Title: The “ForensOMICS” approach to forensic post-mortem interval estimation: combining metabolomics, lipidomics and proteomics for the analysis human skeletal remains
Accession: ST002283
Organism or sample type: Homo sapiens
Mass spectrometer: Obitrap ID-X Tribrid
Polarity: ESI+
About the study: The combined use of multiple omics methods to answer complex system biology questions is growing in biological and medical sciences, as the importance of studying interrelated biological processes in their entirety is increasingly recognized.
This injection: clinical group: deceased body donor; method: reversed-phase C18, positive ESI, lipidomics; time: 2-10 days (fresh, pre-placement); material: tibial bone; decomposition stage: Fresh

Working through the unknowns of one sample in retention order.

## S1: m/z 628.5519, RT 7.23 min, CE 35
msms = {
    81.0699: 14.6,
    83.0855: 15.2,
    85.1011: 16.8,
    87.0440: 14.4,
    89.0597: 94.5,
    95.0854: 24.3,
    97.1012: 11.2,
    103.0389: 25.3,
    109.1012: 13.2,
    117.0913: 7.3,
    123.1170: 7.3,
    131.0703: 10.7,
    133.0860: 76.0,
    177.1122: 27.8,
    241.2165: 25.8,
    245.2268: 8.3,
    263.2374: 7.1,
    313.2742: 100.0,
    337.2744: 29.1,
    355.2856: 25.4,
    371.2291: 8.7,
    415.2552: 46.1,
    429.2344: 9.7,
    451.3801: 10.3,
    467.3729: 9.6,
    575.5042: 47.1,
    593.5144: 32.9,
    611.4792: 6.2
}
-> Tentative composition C37H74NO6+. The spectrum may be mixed.
Assigned peaks: 81.0699 C6H9+; 83.0855 C6H11+; 85.1011 C6H13+; 87.0440 C4H7O2+; 95.0854 C7H11+; 97.1012 C7H13+; 103.0389 C4H7O3+; 109.1012 C8H13+; 117.0913 C6H13O2+; 123.1170 C9H15+; 131.0703 C6H11O3+; 241.2165 C15H29O2+; 245.2268 C18H29+; 263.2374 C18H31O+; 313.2742 C19H37O3+; 337.2744 C21H37O3+; 355.2856 C21H39O4+; 575.5042 C37H67O4+; 593.5144 C37H69O5+

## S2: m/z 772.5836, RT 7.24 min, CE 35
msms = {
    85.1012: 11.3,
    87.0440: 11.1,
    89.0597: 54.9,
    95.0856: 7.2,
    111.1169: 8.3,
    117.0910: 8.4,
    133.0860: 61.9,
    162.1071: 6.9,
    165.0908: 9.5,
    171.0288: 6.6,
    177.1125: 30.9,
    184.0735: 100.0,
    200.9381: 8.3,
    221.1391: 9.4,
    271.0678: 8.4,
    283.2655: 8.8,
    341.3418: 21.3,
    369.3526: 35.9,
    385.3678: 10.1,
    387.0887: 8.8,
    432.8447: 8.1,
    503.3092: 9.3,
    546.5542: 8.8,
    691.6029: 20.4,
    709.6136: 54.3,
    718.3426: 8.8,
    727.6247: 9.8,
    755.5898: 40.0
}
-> Tentative composition C43H83NO8P+. A better scan would help confirm this.
Assigned peaks: 85.1012 C6H13+; 87.0440 C4H7O2+; 95.0856 C7H11+; 111.1169 C8H15+; 117.0910 C6H13O2+; 165.0908 C10H13O2+; 171.0288 C7H7O5+; 184.0735 C5H15NO4P+; 341.3418 C22H45O2+; 369.3526 C27H45+; 385.3678 C24H49O3+

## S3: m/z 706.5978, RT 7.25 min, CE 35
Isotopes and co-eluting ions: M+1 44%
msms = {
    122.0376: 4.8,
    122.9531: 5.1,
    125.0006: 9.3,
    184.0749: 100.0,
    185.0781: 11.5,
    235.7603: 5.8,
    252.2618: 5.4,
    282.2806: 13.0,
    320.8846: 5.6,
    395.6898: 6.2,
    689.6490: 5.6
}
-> Tentative composition C39H82N2O6P+. The selected precursor is its M+1 isotope peak.

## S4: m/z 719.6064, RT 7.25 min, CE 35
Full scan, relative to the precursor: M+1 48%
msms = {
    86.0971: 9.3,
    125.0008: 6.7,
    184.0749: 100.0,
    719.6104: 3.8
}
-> Ion C40H84N2O6P+, likely [M+H]+ of C40H83N2O6P; structure open. Likely class: Sphingolipids.
Assigned peaks: 86.0971 C5H12N+; 125.0008 C2H6O4P+; 184.0749 C12H10NO+; 719.6104 precursor

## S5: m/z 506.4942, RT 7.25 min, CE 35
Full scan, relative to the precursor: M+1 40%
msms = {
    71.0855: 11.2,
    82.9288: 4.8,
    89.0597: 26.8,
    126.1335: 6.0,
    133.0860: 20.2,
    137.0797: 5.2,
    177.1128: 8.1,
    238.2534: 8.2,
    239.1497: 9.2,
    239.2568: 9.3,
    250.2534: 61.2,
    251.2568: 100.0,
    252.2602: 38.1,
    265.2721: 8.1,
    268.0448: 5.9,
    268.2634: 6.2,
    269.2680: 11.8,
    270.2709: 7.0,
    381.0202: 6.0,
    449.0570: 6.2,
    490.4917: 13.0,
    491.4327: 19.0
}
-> Tentative composition C33H64NO2+. Some main peaks are unassigned, so the spectrum may be mixed.

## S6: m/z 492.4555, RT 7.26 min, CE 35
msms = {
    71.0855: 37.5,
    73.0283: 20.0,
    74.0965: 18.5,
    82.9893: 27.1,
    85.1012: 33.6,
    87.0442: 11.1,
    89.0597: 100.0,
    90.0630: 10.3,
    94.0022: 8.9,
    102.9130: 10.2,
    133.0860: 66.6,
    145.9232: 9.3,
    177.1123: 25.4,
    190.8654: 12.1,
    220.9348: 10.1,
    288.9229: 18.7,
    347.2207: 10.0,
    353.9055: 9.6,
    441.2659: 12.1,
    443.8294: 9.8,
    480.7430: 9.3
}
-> Fragments with one fitting formula: 89.0597 C4H9O2+, 87.0442 C4H7O2+, 85.1012 C6H13+, 74.0965 C4H12N+, 73.0283 C3H5O2+, 71.0855 C5H11+. Formula: undetermined. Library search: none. The spectrum may be mixed.

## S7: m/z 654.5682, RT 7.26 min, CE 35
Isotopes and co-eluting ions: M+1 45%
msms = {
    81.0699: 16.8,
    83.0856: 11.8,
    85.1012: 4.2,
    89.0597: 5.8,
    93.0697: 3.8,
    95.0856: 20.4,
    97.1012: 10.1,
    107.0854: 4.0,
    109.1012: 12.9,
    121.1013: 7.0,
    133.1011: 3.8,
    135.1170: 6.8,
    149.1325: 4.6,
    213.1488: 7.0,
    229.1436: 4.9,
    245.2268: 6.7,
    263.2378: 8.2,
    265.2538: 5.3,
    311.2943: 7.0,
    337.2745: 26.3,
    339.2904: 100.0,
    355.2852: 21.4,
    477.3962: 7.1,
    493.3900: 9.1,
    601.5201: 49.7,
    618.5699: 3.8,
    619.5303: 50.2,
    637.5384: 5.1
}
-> Ion C39H76NO6+, likely [M+NH4]+ of C39H72O6; structure open.
Assigned peaks: 81.0699 C6H9+; 83.0856 C6H11+; 85.1012 C6H13+; 95.0856 C7H11+; 97.1012 C7H13+; 109.1012 C8H13+; 121.1013 C9H13+; 135.1170 C10H15+; 149.1325 C11H17+; 213.1488 C12H21O3+; 229.1436 C12H21O4+; 245.2268 C18H29+; 263.2378 C18H31O+; 311.2943 C20H39O2+; 337.2745 C21H37O3+; 339.2904 C21H39O3+; 355.2852 C21H39O4+; 601.5201 C39H69O4+; 619.5303 C39H71O5+; 637.5384 C39H73O6+

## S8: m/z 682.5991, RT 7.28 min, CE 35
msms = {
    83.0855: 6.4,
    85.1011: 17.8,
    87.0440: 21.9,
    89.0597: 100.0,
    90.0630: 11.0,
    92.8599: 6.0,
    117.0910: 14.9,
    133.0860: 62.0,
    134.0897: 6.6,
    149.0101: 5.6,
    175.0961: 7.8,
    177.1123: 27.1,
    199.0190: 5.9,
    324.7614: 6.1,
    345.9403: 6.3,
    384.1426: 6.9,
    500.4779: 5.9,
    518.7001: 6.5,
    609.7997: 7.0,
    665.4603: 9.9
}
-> Tentative composition C41H80NO6+. The spectrum may be mixed.
Assigned peaks: 83.0855 C6H11+; 85.1011 C6H13+; 87.0440 C4H7O2+; 117.0910 C6H13O2+; 175.0961 C8H15O4+

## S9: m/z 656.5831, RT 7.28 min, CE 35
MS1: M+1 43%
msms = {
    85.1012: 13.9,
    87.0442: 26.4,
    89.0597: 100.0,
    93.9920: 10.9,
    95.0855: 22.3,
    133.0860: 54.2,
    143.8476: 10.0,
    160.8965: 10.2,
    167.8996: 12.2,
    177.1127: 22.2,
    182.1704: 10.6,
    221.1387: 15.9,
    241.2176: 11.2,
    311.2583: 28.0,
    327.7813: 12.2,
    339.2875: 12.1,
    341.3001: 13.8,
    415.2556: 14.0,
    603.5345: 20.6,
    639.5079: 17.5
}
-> Ion C39H78NO6+, likely [M+NH4]+ of C39H74O6; structure open.
Assigned peaks: 85.1012 C6H13+; 87.0442 C4H7O2+; 95.0855 C7H11+; 311.2583 C19H35O3+; 603.5345 C39H71O4+

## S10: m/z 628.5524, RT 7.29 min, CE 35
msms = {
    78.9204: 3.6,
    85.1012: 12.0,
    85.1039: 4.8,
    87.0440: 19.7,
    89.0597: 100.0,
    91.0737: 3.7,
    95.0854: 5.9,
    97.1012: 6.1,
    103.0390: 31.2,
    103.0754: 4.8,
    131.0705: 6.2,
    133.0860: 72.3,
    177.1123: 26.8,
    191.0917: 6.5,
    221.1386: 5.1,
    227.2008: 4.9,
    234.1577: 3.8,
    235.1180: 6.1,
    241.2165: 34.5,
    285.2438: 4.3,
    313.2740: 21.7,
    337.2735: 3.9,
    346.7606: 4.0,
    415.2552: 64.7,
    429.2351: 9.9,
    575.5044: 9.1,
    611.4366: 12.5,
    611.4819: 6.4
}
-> Tentative composition C37H74NO6+. The spectrum may be mixed.
Assigned peaks: 85.1012 C6H13+; 87.0440 C4H7O2+; 95.0854 C7H11+; 97.1012 C7H13+; 103.0390 C4H7O3+; 103.0754 C5H11O2+; 131.0705 C6H11O3+; 191.0917 C8H15O5+; 227.2008 C14H27O2+; 235.1180 C10H19O6+; 241.2165 C15H29O2+; 313.2740 C19H37O3+; 575.5044 C37H67O4+

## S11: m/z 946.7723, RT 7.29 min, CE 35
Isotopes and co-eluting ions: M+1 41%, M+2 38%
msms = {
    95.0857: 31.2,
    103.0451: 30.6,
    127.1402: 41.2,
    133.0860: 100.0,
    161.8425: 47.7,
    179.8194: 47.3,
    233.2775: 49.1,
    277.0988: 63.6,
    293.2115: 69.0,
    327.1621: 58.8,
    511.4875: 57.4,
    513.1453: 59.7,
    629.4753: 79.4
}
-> Tentative composition C57H104NO9+. A better scan would help confirm this.

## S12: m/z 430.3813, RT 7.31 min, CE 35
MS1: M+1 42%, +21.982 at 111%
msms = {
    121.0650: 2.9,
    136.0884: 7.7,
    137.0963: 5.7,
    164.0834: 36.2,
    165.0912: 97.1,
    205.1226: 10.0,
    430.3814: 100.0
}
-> Fragments with one fitting formula: 165.0912 C10H13O2+, 137.0963 C9H13O+. Formula candidates: C25H53NO2P+, score 0.23. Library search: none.

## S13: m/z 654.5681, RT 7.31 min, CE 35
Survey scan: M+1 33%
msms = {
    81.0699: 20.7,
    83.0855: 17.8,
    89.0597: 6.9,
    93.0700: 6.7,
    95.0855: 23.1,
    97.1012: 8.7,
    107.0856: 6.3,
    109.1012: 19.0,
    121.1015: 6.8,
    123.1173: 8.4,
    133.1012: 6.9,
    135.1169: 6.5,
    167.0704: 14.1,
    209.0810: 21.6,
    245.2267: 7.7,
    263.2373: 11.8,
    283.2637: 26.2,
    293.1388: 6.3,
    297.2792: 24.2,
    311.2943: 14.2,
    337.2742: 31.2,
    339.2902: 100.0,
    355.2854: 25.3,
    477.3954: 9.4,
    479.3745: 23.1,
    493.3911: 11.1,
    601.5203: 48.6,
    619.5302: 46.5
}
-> Tentative composition C39H76NO6+.
Assigned peaks: 81.0699 C6H9+; 83.0855 C6H11+; 93.0700 C7H9+; 95.0855 C7H11+; 97.1012 C7H13+; 107.0856 C8H11+; 109.1012 C8H13+; 121.1015 C9H13+; 123.1173 C9H15+; 135.1169 C10H15+; 167.0704 C9H11O3+; 209.0810 C11H13O4+; 245.2267 C18H29+; 263.2373 C18H31O+; 283.2637 C18H35O2+; 297.2792 C19H37O2+; 311.2943 C20H39O2+; 337.2742 C21H37O3+; 339.2902 C21H39O3+; 355.2854 C21H39O4+; 601.5203 C39H69O4+; 619.5302 C39H71O5+

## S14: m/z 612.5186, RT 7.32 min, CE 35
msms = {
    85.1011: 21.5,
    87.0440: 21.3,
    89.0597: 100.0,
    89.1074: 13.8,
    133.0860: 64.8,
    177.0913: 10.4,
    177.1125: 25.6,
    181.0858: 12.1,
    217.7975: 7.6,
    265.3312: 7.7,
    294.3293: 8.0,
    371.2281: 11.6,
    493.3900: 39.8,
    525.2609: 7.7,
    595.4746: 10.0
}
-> Fragments with one fitting formula: 89.1074 C4H13N2+, 89.0597 C4H9O2+, 87.0440 C4H7O2+, 85.1011 C6H13+. Formula: undetermined. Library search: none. The spectrum may be mixed.

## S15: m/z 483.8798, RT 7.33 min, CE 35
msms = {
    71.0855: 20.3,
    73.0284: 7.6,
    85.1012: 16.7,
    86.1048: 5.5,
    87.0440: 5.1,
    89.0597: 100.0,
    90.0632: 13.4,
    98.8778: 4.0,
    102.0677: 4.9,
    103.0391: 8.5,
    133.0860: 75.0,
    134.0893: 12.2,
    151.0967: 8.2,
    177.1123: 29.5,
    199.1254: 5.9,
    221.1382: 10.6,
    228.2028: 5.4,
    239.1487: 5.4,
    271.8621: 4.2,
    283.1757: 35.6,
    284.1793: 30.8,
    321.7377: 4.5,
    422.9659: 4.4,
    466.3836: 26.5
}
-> Fragments with one fitting formula: 151.0967 C6H15O4+, 103.0391 C4H7O3+, 89.0597 C4H9O2+, 87.0440 C4H7O2+, 85.1012 C6H13+, 73.0284 C3H5O2+, 71.0855 C5H11+. Formula: undetermined. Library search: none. The spectrum may be mixed.

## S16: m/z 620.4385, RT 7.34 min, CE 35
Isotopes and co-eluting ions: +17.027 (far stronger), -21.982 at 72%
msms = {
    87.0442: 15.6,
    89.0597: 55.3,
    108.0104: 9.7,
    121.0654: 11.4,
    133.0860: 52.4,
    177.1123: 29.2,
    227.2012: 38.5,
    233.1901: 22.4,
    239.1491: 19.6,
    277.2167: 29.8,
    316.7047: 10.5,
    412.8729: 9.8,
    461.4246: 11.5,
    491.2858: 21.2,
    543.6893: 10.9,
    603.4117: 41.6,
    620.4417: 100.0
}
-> Mass differences fit NH3 to 603.4117. Fragments with one fitting formula: 121.0654 C8H9O+, 89.0597 C4H9O2+, 87.0442 C4H7O2+. Formula: undetermined. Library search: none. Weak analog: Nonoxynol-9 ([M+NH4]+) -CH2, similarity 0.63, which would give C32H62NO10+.

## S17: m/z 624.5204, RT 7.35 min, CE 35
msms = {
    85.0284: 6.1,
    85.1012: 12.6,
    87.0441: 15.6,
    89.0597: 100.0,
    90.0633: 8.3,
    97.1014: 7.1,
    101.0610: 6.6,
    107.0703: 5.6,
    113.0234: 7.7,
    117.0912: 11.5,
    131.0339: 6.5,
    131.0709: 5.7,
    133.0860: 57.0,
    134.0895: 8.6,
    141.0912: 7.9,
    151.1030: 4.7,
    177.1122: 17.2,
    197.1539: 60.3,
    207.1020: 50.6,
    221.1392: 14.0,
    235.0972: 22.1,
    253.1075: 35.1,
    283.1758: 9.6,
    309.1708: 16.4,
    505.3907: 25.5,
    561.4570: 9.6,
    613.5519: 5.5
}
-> Fragments with one fitting formula: 141.0912 C8H13O2+, 131.0709 C6H11O3+, 131.0339 C5H7O4+, 117.0912 C6H13O2+, 113.0234 C5H5O3+, 107.0703 C4H11O3+, 97.1014 C7H13+, 89.0597 C4H9O2+, 87.0441 C4H7O2+, 85.1012 C6H13+, 85.0284 C4H5O2+. Formula: undetermined. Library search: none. The spectrum may be mixed.

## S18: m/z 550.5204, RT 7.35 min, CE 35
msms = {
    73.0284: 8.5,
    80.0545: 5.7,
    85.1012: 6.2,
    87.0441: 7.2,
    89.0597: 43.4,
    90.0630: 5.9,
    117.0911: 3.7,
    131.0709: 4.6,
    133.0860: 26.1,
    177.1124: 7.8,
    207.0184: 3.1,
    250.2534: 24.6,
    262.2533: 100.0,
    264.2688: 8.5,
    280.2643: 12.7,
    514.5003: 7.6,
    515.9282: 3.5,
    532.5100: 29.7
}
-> Tentatively the lipid Cer 35:2;O2 (C35H67NO3, [M+H]+). The spectrum may be mixed.
Assigned peaks: 73.0284 C3H5O2+; 85.1012 C6H13+; 87.0441 C4H7O2+; 131.0709 C6H11O3+; 250.2534 C17H32N+; 262.2533 C18H32N+; 264.2688 C18H34N+; 280.2643 C18H34NO+; 514.5003 C35H64NO+; 532.5100 C35H66NO2+

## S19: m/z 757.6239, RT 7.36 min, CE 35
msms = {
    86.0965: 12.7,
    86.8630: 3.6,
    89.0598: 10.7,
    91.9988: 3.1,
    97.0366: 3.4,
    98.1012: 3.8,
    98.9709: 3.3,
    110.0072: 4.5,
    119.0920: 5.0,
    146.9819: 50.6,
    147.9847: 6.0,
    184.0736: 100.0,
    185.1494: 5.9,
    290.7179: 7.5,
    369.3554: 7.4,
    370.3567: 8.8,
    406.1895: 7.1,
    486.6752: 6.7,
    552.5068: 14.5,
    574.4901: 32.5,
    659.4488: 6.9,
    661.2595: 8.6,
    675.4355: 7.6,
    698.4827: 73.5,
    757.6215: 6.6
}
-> Lipid SM 38:2;O2 (C43H85N2O6P, [M+H]+); chains and positions are not fixed.
